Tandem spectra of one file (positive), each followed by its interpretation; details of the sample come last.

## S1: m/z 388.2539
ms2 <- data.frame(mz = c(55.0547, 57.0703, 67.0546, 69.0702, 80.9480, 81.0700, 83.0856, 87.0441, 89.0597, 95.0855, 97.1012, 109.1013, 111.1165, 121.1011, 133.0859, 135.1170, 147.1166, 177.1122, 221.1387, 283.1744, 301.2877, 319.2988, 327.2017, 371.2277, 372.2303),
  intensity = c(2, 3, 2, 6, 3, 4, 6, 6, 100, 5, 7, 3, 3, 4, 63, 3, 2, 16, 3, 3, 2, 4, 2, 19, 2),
  label = c(NA, NA, NA, "C5H9+", NA, "C6H9+", "C6H11+", "C4H7O2+", "C4H9O2+ from *CCOCCO", "C7H11+", "C7H13+", NA, NA, NA, "C6H13O3+ from *CCOCCOCCO", NA, NA, "C8H17O4+ from *CCOCCOCCOCCO", NA, NA, NA, NA, NA, "C16H35O9+", NA))
Best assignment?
[M+NH4]+ of C16H34O9, probably Octaethylene glycol, OCCOCCOCCOCCOCCOCCOCCOCCO. Likely class: Organooxygen compounds. Observed at 315 s.
Chance of each structure for C16H34O9 [M+NH4]+: Octaethylene glycol, OCCOCCOCCOCCOCCOCCOCCOCCO (0.88); something else (0.12)

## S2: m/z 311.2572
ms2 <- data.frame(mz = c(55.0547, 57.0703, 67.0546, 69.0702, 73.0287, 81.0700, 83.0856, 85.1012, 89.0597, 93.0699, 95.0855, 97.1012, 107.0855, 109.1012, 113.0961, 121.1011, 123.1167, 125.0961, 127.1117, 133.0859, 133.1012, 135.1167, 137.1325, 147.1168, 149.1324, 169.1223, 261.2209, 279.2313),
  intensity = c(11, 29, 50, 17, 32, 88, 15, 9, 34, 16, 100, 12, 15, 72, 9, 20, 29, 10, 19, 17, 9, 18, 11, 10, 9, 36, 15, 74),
  label = c("C4H7+", "C4H9+", "C5H7+", "C5H9+", "C3H5O2+", "C6H9+", "C6H11+", "C6H13+", NA, "C7H9+", "C7H11+", "C7H13+", "C8H11+", "C8H13+", "C7H13O+", "C9H13+", "C9H15+", "C8H13O+", "C8H15O+", NA, "C10H13+", "C10H15+", "C10H17+", "C11H15+", "C11H17+", "C10H17O2+", "C18H29O+", "C18H31O2+"))
Annotation?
Probably FA 18:2;O methyl ester, C19H34O3, as [M+H]+. Observed at 320 s.

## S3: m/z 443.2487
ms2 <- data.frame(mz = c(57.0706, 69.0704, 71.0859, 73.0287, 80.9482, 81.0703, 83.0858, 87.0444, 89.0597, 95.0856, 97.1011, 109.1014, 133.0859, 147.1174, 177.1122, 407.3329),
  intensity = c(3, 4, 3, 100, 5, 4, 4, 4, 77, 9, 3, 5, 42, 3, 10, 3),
  label = c(NA, "C5H9+", NA, "C3H5O2+", NA, NA, "C6H11+", "C4H7O2+", "C4H9O2+", "C7H11+", NA, "C8H13+", "C6H13O3+", NA, "C8H17O4+", NA))
What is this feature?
Ion C19H39O11+, likely [M+H]+ of C19H38O11; structure open. Observed at 316 s.
Chance of each structure for C19H38O11 [M+H]+: O=COCCOCCOCCOCCOCCOCCOCCOCCOCCO (in silico) (0.17); O=C(O)CCOCCOCCOCCOCCOCCOCCOCCOCCO (0.05); something else (0.78)

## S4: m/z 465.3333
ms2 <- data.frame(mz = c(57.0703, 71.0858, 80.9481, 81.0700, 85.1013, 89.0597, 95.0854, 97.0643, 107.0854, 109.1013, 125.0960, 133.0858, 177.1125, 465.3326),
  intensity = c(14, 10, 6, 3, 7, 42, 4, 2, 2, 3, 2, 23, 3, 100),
  label = c("C4H9+", "C5H11+", NA, "C6H9+", "C6H13+", NA, "C7H11+", NA, NA, "C8H13+", NA, NA, NA, "precursor"))
Identity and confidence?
Best ion formula, uncertain: C29H46NaO3+. Another ion of the same compound would help confirm this. Observed at 319 s.

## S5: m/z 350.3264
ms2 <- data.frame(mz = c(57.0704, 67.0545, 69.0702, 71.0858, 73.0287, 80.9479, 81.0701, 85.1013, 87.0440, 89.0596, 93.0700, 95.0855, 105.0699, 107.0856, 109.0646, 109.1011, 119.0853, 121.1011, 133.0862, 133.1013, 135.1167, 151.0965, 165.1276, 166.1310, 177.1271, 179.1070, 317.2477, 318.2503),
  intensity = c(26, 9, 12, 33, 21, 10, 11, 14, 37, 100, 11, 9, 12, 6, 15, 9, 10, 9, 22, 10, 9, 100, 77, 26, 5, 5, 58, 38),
  label = c("C4H9+", "C5H7+", "C5H9+", "C5H11+", "C3H5O2+", NA, "C6H9+", "C6H13+", "C4H7O2+", NA, "C7H9+", "C7H11+", "C8H9+", "C8H11+", "C7H9O+", "C8H13+", "C9H11+", "C9H13+", NA, "C10H13+", "C10H15+", "C6H15O4+", "C11H17O+", NA, NA, NA, NA, NA))
Identity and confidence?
[M+NH4]+ of C19H40O4; a weak lead is 2-[2-(2-tridecoxyethoxy)ethoxy]ethanol, CCCCCCCCCCCCCOCCOCCOCCO or something close to it. Observed at 316 s.
Chance of each structure for C19H40O4 [M+NH4]+: 2-[2-(2-tridecoxyethoxy)ethoxy]ethanol, CCCCCCCCCCCCCOCCOCCOCCO (0.15); something else (0.85)

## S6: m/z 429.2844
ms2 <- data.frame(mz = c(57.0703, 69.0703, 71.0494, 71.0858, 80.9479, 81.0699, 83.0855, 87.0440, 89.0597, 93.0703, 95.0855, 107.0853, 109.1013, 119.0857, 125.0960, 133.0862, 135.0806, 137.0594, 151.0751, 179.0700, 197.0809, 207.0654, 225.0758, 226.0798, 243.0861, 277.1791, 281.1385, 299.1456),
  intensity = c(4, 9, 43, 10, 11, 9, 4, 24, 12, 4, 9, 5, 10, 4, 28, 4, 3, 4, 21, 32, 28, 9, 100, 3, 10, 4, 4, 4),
  label = c("C4H9+", "C5H9+", "C4H7O+", "C5H11+", NA, "C6H9+", NA, "C4H7O2+", "C4H9O2+", NA, "C7H11+", "C8H11+", "C8H13+", NA, "C8H13O+", "C6H13O3+", NA, NA, "C9H11O2+", "C10H11O3+", "C10H13O4+", "C11H11O4+", "C11H13O5+", NA, "C11H15O6+", NA, NA, NA))
What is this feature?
Ion C23H41O7+, likely [M+H]+ of C23H40O7; structure open. Observed at 315 s.

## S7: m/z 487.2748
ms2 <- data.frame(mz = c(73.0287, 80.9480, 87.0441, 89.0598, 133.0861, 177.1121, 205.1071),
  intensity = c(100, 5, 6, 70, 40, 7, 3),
  label = c("C3H5O2+", NA, "C4H7O2+", "C4H9O2+", "C6H13O3+", "C8H17O4+", NA))
Which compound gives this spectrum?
Best ion formula, uncertain: C21H43O12+. Observed at 321 s.
Chance of each structure for C21H42O12 [M+H]+: O=COCCOCCOCCOCCOCCOCCOCCOCCOCCOCCO (in silico) (0.14); something else (0.86)

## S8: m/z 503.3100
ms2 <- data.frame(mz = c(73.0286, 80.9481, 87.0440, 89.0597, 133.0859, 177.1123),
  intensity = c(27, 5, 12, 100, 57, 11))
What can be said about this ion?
Low-mass fragments fit 89.0597 C4H9O2+, 87.0440 C4H7O2+, 73.0286 C3H5O2+. Commonly read as 89.0597 (polyethylene glycol unit), though other structures fit. Tentative formulas, best first: C28H43N2O6+ (84% of fragment height). Observed at 320 s.

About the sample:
Source given for the study: environmental samples
Acquired on: Q Exactive
Preparation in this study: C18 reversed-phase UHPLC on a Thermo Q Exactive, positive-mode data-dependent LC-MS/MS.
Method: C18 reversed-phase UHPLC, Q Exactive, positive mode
Project: EMP 500 Metabolomics
Tags: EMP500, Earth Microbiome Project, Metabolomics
